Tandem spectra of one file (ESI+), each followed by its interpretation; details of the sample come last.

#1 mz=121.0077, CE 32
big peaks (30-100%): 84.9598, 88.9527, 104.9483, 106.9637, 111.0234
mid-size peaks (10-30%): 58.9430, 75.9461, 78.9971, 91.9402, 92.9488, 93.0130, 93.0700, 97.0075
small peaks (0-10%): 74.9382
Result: Reads as inorganic or metal-containing ion. (p = 0.80) The spectrum may be mixed. Eluted at 397 s.

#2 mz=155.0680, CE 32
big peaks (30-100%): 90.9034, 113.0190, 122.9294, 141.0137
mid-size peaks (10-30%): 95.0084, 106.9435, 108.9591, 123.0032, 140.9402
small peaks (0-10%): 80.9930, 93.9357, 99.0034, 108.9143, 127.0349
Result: Best ion formula, uncertain: C6H12NaO3+. The call may need more than this one scan. Much of the strong signal is not assigned to this ion. The spectrum may be mixed. Eluted at 395 s.

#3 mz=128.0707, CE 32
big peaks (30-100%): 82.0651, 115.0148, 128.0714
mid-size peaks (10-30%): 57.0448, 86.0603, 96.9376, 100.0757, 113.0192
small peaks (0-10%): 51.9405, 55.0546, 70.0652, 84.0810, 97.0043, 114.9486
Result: Ion formula C6H10NO2+; adduct and structure open. The spectrum may be mixed. Eluted at 398 s.

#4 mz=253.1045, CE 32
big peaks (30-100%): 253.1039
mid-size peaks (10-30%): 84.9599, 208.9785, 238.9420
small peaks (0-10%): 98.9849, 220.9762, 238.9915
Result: Reads as inorganic or metal-containing ion. (p = 0.80). Eluted at 396 s.

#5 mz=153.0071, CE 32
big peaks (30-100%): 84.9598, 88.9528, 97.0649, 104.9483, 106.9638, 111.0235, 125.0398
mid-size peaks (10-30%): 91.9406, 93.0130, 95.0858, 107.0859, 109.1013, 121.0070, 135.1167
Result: Not annotated. The spectrum may be mixed. Eluted at 397 s.

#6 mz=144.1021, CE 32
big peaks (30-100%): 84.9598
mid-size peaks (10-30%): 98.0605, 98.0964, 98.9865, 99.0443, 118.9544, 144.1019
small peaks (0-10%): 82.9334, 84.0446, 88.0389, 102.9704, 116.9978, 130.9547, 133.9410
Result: Ion formula C7H14NO2+; adduct and structure open. Much of the strong signal is not assigned to this ion. The spectrum may be mixed. Eluted at 398 s.

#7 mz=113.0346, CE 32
big peaks (30-100%): 113.0351 [precursor]
mid-size peaks (10-30%): 70.0288 [C3H4NO+ loss of HNCO], 96.0081 [C4H2NO2+ loss of NH3]
small peaks (0-10%): 67.0548, 68.0498, 69.0451 [C3H5N2+ loss of CO2], 71.0497, 82.0286, 85.0651, 85.0761, 86.0602, 95.0246 [C4H3N2O+ loss of H2O], 95.0851, 99.0037
Result: Tentatively Uracil, O=c1cc[nH]c(=O)[nH]1 (C4H4N2O2, [M+H]+). (p = 0.66) The spectrum may be mixed. Eluted at 397 s.
Chance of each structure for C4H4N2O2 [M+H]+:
- Uracil, O=c1cc[nH]c(=O)[nH]1 66%
- none of these 34%

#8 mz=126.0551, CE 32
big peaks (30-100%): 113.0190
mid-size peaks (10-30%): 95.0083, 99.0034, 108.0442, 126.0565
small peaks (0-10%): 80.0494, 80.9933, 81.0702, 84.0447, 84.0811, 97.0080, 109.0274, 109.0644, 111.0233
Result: Best ion formula, uncertain: C6H8NO2+. Much of the strong signal is not assigned to this ion. The spectrum may be mixed. Eluted at 398 s.

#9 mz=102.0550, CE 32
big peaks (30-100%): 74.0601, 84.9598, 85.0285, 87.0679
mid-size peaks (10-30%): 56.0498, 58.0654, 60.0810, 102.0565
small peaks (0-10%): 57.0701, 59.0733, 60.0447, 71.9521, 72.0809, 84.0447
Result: C4H8NO2+; most likely C4H7NO2 as [M+H]+. No structure assigned. The spectrum may be mixed. Eluted at 395 s.

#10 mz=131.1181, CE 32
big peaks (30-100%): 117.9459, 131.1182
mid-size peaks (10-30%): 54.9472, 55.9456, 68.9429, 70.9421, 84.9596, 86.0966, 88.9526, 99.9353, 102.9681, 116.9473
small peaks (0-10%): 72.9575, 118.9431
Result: Reads as inorganic or metal-containing ion. (p = 0.80) The spectrum may be mixed. Eluted at 398 s.

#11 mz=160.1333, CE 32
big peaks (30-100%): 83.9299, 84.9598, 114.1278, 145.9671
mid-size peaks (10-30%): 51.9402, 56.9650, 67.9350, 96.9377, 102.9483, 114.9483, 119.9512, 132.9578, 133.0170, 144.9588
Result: Best ion formula, uncertain: C8H18NO2+. Much of the strong signal is not assigned to this ion. The spectrum may be mixed. Eluted at 396 s.

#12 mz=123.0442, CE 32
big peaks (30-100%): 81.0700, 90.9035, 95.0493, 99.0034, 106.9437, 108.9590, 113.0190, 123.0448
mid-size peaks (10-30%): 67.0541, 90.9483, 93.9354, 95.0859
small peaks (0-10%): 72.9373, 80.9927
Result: Best ion formula, uncertain: C7H7O2+. The call may need more than this one scan. The spectrum may be mixed. Eluted at 395 s.

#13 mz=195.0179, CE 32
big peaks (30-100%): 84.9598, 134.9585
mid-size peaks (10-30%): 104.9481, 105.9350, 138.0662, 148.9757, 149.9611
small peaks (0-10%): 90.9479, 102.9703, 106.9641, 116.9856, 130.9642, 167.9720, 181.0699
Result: Reads as inorganic or metal-containing ion. (p = 0.80) The spectrum may be mixed. Eluted at 398 s.

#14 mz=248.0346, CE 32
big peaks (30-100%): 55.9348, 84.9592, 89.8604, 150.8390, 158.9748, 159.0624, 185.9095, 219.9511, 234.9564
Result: Reads as inorganic or metal-containing ion. (p = 0.65). Eluted at 398 s.

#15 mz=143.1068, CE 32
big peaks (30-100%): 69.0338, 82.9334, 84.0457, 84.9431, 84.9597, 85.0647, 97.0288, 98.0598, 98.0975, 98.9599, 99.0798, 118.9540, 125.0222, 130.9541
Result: Best ion formula, uncertain: C8H15O2+. Another ion of the same compound would help confirm this. The spectrum may be mixed. Eluted at 396 s.

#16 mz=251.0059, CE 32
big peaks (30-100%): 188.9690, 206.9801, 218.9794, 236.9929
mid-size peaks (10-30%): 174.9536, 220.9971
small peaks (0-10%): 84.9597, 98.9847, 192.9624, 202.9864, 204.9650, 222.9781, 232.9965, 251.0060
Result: Reads as inorganic or metal-containing ion. (p = 0.80). Eluted at 395 s.

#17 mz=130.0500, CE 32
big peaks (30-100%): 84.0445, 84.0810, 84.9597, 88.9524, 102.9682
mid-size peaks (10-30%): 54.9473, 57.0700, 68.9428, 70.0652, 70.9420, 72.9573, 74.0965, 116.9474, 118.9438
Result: Tentatively glutamic acid, NC(CCC(=O)O)C(=O)O (C5H9NO4, [M+H-H2O]+). The spectrum may be mixed. Eluted at 397 s.

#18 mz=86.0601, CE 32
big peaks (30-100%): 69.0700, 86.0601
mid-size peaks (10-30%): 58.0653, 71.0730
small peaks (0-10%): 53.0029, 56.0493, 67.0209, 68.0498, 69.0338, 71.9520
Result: Ion formula C4H8NO+; adduct and structure open. Possibly formed in the source. The spectrum may be mixed. Eluted at 397 s.

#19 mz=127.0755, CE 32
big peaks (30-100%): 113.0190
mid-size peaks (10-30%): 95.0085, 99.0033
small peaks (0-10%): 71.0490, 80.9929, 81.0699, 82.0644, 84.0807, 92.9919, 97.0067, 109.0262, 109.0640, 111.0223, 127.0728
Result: Best ion formula, uncertain: C7H11O2+. Another ion of the same compound would help confirm this. Much of the strong signal is not assigned to this ion. The spectrum may be mixed. Eluted at 397 s.

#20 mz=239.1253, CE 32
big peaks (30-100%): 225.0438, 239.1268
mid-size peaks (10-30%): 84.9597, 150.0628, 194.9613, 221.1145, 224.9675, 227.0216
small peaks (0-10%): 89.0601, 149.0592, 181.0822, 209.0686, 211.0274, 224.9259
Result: Reads as siloxane background ion. A better scan would help confirm this. (p = 0.93) The spectrum may be mixed. Eluted at 397 s.

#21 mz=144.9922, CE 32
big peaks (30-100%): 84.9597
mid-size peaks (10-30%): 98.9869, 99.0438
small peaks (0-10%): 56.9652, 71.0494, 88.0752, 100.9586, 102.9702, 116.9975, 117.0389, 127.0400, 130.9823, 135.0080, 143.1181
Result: Reads as inorganic or metal-containing ion. A better scan would help confirm this. (p = 0.78) The spectrum may be mixed. Eluted at 396 s.

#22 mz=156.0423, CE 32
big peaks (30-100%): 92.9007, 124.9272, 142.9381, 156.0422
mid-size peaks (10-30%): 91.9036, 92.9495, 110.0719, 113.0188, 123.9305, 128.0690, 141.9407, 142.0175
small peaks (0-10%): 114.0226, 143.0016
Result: Unassigned. The spectrum may be mixed. Eluted at 397 s.

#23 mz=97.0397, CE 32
big peaks (30-100%): 97.0401 [precursor]
mid-size peaks (10-30%): 69.0447 [C3H5N2+ loss of CO]
small peaks (0-10%): 55.0182 [C3H3O+ loss of CH2N2], 55.0552, 64.9275, 64.9351, 67.0546, 69.0346, 69.0701, 70.0289 [C3H4NO+ loss of HCN], 70.0653, 79.0541, 95.0240
Result: C4H5N2O+; most likely C4H4N2O as [M+H]+. No structure assigned. A better scan would help confirm this. (p = 0.86) The spectrum may be mixed. Eluted at 397 s.
Chance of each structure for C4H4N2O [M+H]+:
- 1H-imidazole-5-carbaldehyde, O=Cc1cnc[nH]1 42%
- none of these 58%

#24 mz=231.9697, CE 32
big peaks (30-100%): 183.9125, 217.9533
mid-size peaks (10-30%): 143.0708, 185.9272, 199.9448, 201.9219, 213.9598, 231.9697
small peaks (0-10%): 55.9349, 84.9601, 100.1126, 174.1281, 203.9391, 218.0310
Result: Reads as inorganic or metal-containing ion. (p = 0.80). Eluted at 395 s.

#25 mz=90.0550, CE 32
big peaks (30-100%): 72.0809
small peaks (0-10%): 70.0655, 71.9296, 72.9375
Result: Best ion formula, uncertain: C3H8NO2+. Much of the strong signal is not assigned to this ion. The spectrum may be mixed. Eluted at 395 s.

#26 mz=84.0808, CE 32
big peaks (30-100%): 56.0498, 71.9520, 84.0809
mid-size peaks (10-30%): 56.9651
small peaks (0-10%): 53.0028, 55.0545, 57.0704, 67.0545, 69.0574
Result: Ion formula C5H10N+; adduct and structure open. The spectrum may be mixed. Eluted at 395 s.

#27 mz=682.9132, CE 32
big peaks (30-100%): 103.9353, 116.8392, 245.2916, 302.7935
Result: Reads as inorganic or metal-containing ion. (p = 0.65). Eluted at 398 s.

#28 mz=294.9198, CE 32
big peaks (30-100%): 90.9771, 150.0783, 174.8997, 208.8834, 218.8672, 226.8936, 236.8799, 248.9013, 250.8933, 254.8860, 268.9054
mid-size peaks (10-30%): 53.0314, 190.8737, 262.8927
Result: Reads as inorganic or metal-containing ion. (p = 0.80) The spectrum may be mixed. Eluted at 397 s.

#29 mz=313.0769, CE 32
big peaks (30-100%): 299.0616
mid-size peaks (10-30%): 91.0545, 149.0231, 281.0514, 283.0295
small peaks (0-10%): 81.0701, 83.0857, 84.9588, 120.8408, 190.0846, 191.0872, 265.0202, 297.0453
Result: Low-mass fragments fit 91.0545 C7H7+. Possible markers: 91.0545 (benzyl or tropylium). The spectrum may be mixed. Eluted at 396 s.

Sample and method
Organism or sample type: Homo sapiens
MS platform: Thermo Q Exactive HF-X Orbitrap
Run type: standard
Material: NIST SRM 1950 blood plasma
This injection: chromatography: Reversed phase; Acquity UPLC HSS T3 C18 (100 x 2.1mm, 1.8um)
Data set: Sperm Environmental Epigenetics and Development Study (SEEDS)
